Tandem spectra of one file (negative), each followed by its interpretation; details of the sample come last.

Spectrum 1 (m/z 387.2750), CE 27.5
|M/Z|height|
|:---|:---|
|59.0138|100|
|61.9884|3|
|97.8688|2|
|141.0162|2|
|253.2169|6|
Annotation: Probably MG 16:1, C19H36O4, as [M+CH3COO]-. (p = 0.78).
Peak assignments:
253.2169: C16H29O2-
59.0138: C2H3O2-

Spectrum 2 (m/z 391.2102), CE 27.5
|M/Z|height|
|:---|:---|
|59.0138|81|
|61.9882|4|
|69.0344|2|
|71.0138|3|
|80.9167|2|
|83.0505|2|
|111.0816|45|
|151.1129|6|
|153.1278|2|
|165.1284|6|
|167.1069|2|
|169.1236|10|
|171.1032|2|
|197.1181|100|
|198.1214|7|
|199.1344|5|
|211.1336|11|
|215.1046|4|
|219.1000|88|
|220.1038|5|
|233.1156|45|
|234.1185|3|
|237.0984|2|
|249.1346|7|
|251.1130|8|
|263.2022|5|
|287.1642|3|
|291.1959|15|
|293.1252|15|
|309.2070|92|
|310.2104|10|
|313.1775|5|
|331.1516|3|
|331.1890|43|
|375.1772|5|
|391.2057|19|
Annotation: Precursor loses C2H4O2 to 331.1890. Fragments with one fitting formula: 169.1236 C10H17O2-, 165.1284 C11H17O-, 151.1129 C10H15O-, 111.0816 C7H11O-, 59.0138 C2H3O2-.

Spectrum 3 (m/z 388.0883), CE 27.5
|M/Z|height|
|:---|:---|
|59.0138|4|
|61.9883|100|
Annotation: Best ion formula, uncertain: C15H18NO11-. (p = 0.59).
Peak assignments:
59.0138: C2H3O2-

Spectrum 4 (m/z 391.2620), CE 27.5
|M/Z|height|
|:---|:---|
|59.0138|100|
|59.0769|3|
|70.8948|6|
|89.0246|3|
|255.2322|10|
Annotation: Ranked ion formulas (unconfirmed): C20H40O5P- (score 0.25, explains 78%). Fragments with one fitting formula: 59.0138 C2H3O2-.

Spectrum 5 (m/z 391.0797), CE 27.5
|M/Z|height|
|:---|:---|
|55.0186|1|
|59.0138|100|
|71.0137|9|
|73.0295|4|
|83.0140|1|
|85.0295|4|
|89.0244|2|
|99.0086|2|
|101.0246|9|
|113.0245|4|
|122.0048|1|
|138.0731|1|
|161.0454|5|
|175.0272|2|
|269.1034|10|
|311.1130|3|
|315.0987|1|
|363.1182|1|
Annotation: Best ion formula, uncertain: C16H20ClO9-. (p = 0.51).
Peak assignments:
269.1034: C13H17O6-
161.0454: C6H9O5-
101.0246: C4H5O3-
85.0295: C4H5O2-
73.0295: C3H5O2-
71.0137: C3H3O2-
59.0138: C2H3O2-

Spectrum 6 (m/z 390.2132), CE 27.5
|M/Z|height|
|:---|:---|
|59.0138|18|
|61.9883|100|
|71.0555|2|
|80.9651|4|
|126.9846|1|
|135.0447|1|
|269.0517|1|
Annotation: Best ion formula, uncertain: C18H32NO8-. (p = 0.86).
Peak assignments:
59.0138: C2H3O2-

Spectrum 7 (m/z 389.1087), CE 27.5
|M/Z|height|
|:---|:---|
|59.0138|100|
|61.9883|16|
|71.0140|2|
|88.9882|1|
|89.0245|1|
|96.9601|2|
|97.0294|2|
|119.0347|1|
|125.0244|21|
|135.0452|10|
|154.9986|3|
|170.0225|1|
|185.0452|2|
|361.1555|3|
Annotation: Best ion formula, uncertain: C16H21O11-. (p = 0.58).
Peak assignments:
135.0452: C8H7O2-
125.0244: C6H5O3-
59.0138: C2H3O2-

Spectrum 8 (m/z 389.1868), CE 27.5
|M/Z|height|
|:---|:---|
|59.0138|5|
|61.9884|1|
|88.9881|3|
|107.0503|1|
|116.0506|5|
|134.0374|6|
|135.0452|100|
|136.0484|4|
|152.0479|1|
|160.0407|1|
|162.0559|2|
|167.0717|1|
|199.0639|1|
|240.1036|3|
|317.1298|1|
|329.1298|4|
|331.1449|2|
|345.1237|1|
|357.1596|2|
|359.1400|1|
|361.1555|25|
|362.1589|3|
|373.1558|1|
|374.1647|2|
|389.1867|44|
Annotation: Best ion formula, uncertain: C24H25N2O3-. (p = 0.81).
Peak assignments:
389.1867: C24H25N2O3- precursor
361.1555: C22H21N2O3- (C2H4 lost)
135.0452: C8H7O2-
116.0506: C8H6N-
59.0138: C2H3O2-

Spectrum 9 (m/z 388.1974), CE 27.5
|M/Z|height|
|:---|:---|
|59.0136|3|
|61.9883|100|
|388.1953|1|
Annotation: Best ion formula, uncertain: C18H30NO8-. (p = 0.56).

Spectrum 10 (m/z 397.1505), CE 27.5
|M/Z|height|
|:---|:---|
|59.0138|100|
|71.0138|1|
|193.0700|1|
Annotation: Likely formula C19H26O9 ([M-H]-, ion C19H25O9-). (p = 0.75).
Peak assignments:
59.0138: C2H3O2-

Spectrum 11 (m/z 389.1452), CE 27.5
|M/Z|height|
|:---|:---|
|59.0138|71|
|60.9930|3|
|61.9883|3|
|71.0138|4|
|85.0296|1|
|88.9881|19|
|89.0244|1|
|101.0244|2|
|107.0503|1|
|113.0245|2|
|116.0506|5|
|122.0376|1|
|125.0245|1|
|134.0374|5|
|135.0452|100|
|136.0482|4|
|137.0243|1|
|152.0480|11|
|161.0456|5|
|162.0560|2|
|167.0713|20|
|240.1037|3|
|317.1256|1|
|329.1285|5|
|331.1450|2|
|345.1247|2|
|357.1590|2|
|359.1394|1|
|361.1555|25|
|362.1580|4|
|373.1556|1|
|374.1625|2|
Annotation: Likely formula C15H22O8 ([M+CH3COO]-, ion C17H25O10-). (p = 0.82).
Ranked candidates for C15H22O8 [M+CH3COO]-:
COC(CO)c1ccc(OC2OC(CO)C(O)C(O)C2O)cc1 (in silico) 0.11
none of these 0.89
Peak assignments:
167.0713: C9H11O3-
161.0456: C6H9O5-
152.0480: C8H8O3-•
135.0452: C8H7O2-
88.9881: C2HO4-
71.0138: C3H3O2-
59.0138: C2H3O2-

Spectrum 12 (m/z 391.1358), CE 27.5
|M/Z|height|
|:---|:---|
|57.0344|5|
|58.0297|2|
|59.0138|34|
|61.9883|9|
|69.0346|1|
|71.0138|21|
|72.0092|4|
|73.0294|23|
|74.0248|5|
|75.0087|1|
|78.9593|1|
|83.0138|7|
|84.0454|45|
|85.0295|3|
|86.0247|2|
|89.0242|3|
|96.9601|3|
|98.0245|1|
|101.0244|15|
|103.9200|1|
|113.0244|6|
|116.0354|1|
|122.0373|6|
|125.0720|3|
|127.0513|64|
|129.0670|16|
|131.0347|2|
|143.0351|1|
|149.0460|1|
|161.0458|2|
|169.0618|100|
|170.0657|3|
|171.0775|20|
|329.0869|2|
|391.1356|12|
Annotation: Best ion formula, uncertain: C15H23N2O10-. (p = 0.82).
Peak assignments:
391.1356: C15H23N2O10- precursor
171.0775: C7H11N2O3-
169.0618: C7H9N2O3-
129.0670: C5H9N2O2-
127.0513: C5H7N2O2-
113.0244: C5H5O3-
101.0244: C4H5O3-
84.0454: C4H6NO-
83.0138: C4H3O2-
74.0248: C2H4NO2-
73.0294: C3H5O2-
71.0138: C3H3O2-
59.0138: C2H3O2-
57.0344: C3H5O-

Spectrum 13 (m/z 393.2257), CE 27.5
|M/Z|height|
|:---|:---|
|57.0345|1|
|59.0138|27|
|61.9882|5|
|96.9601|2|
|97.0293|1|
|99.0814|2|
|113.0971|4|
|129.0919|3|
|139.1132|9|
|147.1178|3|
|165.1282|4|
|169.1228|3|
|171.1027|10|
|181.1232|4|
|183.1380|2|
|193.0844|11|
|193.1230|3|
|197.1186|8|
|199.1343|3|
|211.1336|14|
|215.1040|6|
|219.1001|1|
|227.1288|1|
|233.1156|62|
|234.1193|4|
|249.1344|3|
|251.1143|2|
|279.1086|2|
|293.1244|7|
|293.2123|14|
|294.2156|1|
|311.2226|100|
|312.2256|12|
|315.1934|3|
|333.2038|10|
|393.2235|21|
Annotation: Fragments with one fitting formula: 171.1027 C9H15O3-, 139.1132 C9H15O-, 59.0138 C2H3O2-.

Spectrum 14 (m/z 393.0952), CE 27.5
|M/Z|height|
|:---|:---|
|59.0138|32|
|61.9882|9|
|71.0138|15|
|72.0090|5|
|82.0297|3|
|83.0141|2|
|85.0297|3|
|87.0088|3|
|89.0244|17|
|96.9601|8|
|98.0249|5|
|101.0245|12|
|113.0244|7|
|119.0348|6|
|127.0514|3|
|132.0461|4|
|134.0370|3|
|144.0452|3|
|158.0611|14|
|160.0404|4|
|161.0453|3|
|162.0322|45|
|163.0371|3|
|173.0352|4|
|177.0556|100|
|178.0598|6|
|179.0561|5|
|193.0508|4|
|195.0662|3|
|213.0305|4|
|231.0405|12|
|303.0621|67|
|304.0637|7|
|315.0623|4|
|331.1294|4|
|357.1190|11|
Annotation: Likely formula C16H22O9 ([M+Cl]-, ion C16H22ClO9-). (p = 0.72).
Peak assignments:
357.1190: C16H21O9- (HCl lost)
193.0508: C10H9O4-
179.0561: C6H11O6-
177.0556: C10H9O3-
162.0322: C9H6O3-•
119.0348: C4H7O4-
113.0244: C5H5O3-
101.0245: C4H5O3-
89.0244: C3H5O3-
71.0138: C3H3O2-
59.0138: C2H3O2-

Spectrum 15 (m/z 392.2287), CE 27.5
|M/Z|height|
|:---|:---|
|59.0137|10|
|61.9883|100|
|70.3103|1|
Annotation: Best ion formula, uncertain: C18H34NO8-. (p = 0.67).
Peak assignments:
59.0137: C2H3O2-

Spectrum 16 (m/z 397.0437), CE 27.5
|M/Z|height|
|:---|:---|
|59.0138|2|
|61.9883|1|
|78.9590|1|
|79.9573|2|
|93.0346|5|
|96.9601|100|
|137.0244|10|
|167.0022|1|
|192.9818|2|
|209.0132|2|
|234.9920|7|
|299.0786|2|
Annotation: Ranked ion formulas (unconfirmed): C13H17O12S- (score 0.60, explains 92%). The first would be C13H18O12S as [M-H]-. Assuming C13H17O12S-: fragment formulas: 234.9920 C7H7O7S-, 137.0244 C7H5O3-, 96.9601 HO4S-, 93.0346 C6H5O-.

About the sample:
Species named by the depositors: Erythrina variegata
MS platform: Q Exactive
Study: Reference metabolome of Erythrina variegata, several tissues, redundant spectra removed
